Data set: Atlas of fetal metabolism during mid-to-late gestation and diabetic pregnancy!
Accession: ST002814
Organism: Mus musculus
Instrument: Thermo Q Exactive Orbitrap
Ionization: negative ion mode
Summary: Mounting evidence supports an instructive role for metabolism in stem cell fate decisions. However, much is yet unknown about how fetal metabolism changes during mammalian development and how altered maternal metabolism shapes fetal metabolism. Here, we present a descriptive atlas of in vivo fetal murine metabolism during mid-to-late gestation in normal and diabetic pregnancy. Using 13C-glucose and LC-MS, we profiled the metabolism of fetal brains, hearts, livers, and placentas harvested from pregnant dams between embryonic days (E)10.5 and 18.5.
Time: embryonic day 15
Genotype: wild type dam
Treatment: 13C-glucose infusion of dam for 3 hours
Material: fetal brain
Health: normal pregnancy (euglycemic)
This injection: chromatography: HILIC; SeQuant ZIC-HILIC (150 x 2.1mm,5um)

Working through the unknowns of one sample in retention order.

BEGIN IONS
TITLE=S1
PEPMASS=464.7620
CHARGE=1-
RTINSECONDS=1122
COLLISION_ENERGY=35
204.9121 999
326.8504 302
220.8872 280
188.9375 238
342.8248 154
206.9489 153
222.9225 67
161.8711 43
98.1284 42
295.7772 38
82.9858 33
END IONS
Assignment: Likely inorganic or metal-containing ion.

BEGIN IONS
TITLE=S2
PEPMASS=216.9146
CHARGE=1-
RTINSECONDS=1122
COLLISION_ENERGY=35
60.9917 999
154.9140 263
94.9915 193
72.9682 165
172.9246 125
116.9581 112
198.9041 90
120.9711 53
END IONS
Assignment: Likely inorganic or metal-containing ion.

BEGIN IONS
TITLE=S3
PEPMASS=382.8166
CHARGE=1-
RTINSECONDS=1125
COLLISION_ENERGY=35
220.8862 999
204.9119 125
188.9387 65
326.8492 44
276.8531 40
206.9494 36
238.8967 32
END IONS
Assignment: Likely inorganic or metal-containing ion. The spectrum may be mixed.

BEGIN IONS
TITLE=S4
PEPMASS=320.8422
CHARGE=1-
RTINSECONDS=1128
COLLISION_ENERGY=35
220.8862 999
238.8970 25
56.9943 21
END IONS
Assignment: Likely inorganic or metal-containing ion.

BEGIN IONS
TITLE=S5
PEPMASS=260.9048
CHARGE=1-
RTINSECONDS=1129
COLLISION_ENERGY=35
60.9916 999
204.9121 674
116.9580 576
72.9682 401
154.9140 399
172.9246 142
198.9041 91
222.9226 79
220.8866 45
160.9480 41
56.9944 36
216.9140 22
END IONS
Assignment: Likely inorganic or metal-containing ion.

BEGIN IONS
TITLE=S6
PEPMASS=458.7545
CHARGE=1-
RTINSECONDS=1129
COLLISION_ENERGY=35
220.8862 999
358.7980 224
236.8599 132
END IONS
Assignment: Likely inorganic or metal-containing ion.

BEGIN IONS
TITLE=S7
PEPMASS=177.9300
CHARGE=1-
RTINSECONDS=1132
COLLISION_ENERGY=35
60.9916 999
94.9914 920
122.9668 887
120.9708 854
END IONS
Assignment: Likely inorganic or metal-containing ion. This scan alone may not settle the call.

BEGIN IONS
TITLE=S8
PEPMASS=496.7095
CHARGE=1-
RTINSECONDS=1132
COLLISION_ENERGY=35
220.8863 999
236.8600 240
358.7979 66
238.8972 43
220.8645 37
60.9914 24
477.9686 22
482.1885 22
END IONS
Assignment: Likely inorganic or metal-containing ion.
